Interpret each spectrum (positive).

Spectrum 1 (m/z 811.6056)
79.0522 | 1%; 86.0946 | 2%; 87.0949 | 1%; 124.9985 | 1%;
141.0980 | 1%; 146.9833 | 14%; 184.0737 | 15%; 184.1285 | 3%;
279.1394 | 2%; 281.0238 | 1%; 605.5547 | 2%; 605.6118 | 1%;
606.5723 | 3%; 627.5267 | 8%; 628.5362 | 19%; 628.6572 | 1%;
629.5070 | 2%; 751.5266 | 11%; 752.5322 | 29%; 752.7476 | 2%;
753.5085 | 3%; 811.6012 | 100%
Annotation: Ion formula probably C46H85NO8P+. What was isolated is the M+1 isotope of that ion. Estimated probability 0.73. Elutes at 6.3 min.

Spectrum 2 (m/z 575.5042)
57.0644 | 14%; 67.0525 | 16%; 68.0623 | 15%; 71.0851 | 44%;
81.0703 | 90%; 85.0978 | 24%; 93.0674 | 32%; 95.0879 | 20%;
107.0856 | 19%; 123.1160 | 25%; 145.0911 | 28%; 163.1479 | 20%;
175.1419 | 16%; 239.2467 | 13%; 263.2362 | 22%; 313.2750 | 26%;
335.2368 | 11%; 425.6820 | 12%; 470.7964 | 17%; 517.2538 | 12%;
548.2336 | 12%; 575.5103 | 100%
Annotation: Fragments with one fitting formula: 163.1479 C12H19+, 123.1160 C9H15+, 107.0856 C8H11+, 71.0851 C5H11+. No formula scored well. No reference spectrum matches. Elutes at 6.5 min.

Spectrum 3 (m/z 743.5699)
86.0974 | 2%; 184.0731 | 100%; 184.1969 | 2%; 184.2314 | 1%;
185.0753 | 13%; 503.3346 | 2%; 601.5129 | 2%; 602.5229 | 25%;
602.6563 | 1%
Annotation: Formula candidates: C41H80N2O7P+ (81% of fragment height). Top candidate: [M+H]+ of C41H79N2O7P. Assuming C41H80N2O7P+: fragments: 602.5229 C35H73NO4P+, 184.0731 C5H15NO4P+. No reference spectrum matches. Elutes at 5.4 min.

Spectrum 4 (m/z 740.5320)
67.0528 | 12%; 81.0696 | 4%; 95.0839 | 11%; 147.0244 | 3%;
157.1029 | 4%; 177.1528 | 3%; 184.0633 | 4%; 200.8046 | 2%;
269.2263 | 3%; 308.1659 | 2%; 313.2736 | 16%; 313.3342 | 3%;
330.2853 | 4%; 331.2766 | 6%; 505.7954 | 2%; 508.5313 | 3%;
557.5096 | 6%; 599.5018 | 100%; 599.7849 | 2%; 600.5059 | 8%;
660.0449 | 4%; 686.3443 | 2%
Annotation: Ion formula probably C41H74NO10+. This spectrum alone may not be enough to confirm it. Estimated probability 0.61. Elutes at 5.3 min.
Annotated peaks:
  557.5096: C34H69O5+
  599.5018: C39H67O4+

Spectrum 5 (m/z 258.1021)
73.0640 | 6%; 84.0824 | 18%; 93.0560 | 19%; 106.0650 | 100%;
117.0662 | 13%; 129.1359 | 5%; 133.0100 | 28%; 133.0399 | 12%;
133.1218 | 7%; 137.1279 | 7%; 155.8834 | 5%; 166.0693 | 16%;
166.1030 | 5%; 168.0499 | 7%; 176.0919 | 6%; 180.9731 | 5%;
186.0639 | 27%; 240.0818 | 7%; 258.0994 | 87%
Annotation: Fragments with one fitting formula: 133.1218 C7H17O2+, 106.0650 C7H8N+. No formula scored well. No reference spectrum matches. Elutes at 7.4 min.

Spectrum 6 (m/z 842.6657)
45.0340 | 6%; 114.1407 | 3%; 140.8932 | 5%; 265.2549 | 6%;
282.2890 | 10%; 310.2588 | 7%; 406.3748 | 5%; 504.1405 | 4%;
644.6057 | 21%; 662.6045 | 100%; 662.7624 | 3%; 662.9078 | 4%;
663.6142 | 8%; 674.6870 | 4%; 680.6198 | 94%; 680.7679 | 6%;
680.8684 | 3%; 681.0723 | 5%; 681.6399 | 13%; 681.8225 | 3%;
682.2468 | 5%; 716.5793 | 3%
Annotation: Ion formula probably C48H93NO8P+. This spectrum alone may not be enough to confirm it. Estimated probability 0.61. Elutes at 6.2 min.
Annotated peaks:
  45.0340: C2H5O+
  644.6057: C39H83NO3P+
  662.6045: C42H80NO4+
  681.6399: C46H83NO2+•

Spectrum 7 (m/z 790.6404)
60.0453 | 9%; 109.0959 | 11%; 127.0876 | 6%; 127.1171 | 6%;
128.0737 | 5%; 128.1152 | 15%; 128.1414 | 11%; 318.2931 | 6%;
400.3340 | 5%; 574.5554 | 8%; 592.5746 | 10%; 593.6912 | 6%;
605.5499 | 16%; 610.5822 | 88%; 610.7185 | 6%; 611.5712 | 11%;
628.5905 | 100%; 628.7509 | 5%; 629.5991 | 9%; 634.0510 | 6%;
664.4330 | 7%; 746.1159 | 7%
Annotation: The ion is C44H88NO10+. Elutes at 6.1 min.

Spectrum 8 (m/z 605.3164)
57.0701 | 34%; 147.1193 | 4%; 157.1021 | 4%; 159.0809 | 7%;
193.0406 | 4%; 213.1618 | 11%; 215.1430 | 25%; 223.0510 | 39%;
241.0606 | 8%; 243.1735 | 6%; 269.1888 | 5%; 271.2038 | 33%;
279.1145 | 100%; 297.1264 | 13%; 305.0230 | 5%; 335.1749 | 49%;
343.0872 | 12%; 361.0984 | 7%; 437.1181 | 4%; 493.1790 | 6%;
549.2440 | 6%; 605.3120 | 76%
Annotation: [M+H]+ of C33H50O6P2, probably Bis (2,4-di-tert-butylphenyl) pentaerythritol diphosphite, CC(C)(C)c1ccc(OP2OCC3(CO2)COP(Oc2ccc(C(C)(C)C)cc2C(C)(C)C)OC3)c(C(C)(C)C)c1. Likely class: Benzene and substituted derivatives. Estimated probability 0.75. Elutes at 5.4 min.
Chance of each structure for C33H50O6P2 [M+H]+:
  Bis (2,4-di-tert-butylphenyl) pentaerythritol diphosphite, CC(C)(C)c1ccc(OP2OCC3(CO2)COP(Oc2ccc(C(C)(C)C)cc2C(C)(C)C)OC3)c(C(C)(C)C)c1, p=75%
  none of these, p=25%
Annotated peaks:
  57.0701: C4H9+ (piece *C(C)(C)C)
  213.1618: C16H21+
  215.1430: C15H19O+
  223.0510: C11H12O3P+
  243.1735: C17H23O+
  269.1888: C19H25O+
  271.2038: C19H27O+
  279.1145: C22H15+
  297.1264: C22H17O+
  335.1749: C19H28O3P+
  605.3120: C33H51O6P2+ precursor

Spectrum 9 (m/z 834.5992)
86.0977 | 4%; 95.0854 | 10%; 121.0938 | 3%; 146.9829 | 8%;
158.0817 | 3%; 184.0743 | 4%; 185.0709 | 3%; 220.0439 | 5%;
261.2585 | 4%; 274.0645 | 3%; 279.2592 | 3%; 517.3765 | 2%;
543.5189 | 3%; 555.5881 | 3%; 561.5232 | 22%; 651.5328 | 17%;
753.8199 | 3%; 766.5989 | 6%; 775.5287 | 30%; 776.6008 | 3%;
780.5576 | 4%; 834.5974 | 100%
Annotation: Ion formula probably C46H86NNaO8P+. Likely class: Glycerophospholipids. Estimated probability 0.76. Elutes at 6.0 min.
Annotated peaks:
  95.0854: C7H11+
  146.9829: C4H4O4P+
  184.0743: C12H10NO+
  561.5232: C37H69O3+
  651.5328: C43H71O4+
  834.5974: C46H86NNaO8P+ precursor

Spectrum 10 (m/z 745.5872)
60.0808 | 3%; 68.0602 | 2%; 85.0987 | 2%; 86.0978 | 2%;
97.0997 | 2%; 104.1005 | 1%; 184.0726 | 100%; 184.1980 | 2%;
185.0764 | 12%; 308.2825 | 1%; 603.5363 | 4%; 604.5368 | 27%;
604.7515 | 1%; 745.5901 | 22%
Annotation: Ion formula probably C41H82N2O7P+. This spectrum alone may not be enough to confirm it. Estimated probability 0.53. Elutes at 5.9 min.
Annotated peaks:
  184.0726: C5H15NO4P+
  745.5901: C41H82N2O7P+ precursor

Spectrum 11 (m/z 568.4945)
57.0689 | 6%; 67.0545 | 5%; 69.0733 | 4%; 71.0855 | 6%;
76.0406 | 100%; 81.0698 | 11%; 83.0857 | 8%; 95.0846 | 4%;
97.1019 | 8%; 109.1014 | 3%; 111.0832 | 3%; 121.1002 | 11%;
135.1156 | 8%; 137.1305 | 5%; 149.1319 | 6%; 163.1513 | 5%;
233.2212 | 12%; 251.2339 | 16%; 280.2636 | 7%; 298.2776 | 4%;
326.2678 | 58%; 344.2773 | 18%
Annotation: Ion C34H66NO5+, likely [M+H]+ of C34H65NO5; structure open. Elutes at 5.5 min.

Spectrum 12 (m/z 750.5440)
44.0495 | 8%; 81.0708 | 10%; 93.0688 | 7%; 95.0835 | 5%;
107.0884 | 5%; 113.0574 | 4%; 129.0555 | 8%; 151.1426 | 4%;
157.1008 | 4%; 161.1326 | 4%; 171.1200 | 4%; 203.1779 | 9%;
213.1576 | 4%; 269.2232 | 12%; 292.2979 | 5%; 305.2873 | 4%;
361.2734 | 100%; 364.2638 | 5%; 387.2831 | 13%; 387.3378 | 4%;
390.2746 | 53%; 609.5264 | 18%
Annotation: Ion C43H77NO7P+, likely [M+H]+ of C43H76NO7P; structure open. Likely class: Glycerophospholipids. A better scan would help confirm this. Estimated probability 0.91. Elutes at 5.6 min.
Annotated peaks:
  44.0495: C2H6N+
  93.0688: C7H9+
  203.1779: C15H23+
  292.2979: C20H38N+
  361.2734: C23H37O3+
  390.2746: C20H41NO4P+

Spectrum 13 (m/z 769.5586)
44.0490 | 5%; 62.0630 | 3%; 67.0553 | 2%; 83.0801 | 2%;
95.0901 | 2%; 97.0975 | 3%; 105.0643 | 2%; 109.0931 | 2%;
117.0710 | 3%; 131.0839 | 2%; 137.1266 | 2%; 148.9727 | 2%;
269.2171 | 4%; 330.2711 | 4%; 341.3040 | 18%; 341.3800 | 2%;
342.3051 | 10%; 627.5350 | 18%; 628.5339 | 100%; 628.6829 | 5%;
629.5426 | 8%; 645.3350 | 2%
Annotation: Neutral losses: C2H8NO4P to 628.5339. Fragments with one fitting formula: 44.0490 C2H6N+. No formula scored well. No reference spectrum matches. Elutes at 5.9 min.

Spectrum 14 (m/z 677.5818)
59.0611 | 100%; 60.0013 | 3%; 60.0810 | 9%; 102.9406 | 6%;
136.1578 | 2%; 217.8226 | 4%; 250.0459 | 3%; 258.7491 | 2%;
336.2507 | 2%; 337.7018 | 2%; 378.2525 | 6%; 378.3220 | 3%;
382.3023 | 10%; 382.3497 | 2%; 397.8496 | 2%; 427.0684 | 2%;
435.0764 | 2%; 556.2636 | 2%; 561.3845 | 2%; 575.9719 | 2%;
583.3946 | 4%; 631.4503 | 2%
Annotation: Ion formula probably C41H77N2O5+. Another ion of the same compound would help confirm this. Elutes at 6.6 min.

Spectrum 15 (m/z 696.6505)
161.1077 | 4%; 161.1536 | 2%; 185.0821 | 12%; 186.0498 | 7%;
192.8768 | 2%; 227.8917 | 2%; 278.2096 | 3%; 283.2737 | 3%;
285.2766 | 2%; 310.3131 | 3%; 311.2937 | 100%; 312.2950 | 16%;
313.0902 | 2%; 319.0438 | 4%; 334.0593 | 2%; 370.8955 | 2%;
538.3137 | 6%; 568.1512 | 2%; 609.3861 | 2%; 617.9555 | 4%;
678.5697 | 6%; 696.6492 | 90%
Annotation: Ion formula probably C43H86NO5+. Estimated probability 0.89. Elutes at 6.5 min.
Chance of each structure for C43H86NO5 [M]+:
  2-hydroxyethyl-methyl-bis(2-octadecanoyloxyethyl)azanium, CCCCCCCCCCCCCCCCCC(=O)OCC[N+](C)(CCO)CCOC(=O)CCCCCCCCCCCCCCCCC, p=29%
  none of these, p=71%
Annotated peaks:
  311.2937: C20H39O2+
  696.6492: C43H86NO5+ precursor

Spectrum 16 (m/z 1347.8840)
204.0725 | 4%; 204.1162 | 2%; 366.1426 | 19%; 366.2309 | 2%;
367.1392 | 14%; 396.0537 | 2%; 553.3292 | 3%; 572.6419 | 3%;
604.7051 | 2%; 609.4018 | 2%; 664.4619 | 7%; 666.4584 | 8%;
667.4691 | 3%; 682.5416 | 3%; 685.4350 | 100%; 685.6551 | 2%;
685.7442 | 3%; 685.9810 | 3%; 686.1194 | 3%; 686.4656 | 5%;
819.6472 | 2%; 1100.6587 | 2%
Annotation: Ion formula probably C84H126NaO8P2+. Another ion of the same compound would help confirm this. Some main peaks are unassigned, so the spectrum may be mixed. Elutes at 6.1 min.

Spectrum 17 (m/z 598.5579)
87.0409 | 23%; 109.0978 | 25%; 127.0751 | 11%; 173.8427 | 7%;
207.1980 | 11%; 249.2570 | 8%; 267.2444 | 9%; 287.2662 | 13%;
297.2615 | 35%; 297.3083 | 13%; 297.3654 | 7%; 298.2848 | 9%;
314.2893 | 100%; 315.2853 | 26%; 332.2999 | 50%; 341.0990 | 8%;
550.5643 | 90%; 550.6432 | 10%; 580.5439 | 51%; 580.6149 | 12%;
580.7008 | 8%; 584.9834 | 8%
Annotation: Neutral losses: H2O to 580.5439. Fragments with one fitting formula: 127.0751 C7H11O2+. No formula scored well. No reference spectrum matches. Elutes at 7.3 min.

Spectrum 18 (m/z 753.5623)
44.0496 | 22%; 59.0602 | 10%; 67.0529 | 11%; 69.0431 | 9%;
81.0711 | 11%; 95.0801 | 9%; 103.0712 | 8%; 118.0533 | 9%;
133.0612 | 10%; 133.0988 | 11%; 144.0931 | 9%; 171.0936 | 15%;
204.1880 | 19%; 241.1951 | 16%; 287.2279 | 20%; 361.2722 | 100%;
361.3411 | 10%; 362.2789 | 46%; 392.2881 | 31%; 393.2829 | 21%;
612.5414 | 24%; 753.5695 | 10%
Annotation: Likely the lipid PE O-38:5 (C43H78NO7P, [M+H]+). What was isolated is the M+1 isotope of that ion. Estimated probability 0.89. Elutes at 6.3 min.

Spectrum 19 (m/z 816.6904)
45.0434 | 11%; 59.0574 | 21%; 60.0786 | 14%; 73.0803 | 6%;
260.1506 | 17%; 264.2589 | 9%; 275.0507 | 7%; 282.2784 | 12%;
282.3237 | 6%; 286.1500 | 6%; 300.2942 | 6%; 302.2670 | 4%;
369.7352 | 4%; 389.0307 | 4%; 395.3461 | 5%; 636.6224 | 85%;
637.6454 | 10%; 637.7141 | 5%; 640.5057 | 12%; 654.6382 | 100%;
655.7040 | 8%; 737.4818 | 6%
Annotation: Likely the lipid HexCer 41:0;O3 (C47H93NO9, [M+H]+). Elutes at 7.2 min.

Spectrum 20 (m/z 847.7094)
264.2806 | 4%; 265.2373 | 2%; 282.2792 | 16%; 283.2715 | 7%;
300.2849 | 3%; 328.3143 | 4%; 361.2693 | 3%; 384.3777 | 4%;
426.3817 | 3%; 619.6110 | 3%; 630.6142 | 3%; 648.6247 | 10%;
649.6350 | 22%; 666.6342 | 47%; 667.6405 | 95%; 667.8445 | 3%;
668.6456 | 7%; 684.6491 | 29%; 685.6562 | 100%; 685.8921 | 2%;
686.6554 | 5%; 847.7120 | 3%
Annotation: Tentatively the lipid HexCer 42:0;O4 (C48H95NO10, [M+H]+). What was isolated is the M+1 isotope of that ion. Estimated probability 0.64. Elutes at 7.4 min.

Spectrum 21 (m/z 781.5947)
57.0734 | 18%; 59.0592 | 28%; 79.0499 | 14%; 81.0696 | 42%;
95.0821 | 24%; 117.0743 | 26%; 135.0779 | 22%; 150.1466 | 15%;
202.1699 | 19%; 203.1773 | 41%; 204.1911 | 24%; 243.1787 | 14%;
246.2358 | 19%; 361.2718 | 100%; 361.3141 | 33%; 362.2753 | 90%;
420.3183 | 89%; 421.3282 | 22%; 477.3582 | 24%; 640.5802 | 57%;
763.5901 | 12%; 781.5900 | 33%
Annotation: The ion is C45H83NO7P+. What was isolated is the M+1 isotope of that ion. Elutes at 6.9 min.

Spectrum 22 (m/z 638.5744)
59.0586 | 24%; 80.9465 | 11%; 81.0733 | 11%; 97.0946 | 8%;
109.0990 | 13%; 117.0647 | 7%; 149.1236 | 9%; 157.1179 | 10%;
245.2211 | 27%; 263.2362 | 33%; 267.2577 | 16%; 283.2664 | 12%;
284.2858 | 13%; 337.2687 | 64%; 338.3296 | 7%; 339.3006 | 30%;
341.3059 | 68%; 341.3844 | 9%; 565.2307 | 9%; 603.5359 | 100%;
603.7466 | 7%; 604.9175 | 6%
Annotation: Ion formula probably C39H76NO5+. Elutes at 7.3 min.

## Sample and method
Sample origin: Mus musculus
Study design: Stool and cecal contents from mice were compared across groups: germ free controls, mice humanized with microbiota from an alcoholic cirrhosis donor, and those also treated with Lactobacillus rhamnosus GG. The study asks how alcohol-associated microbiota and LGG affect gut metabolism.
Method: Q-TOF positive mode, MS/MS, CSH column
Data set: Metabolomics Workbench ST000321 - GNPS - Effects of LGG on current drinkers gut metabolism
MassIVE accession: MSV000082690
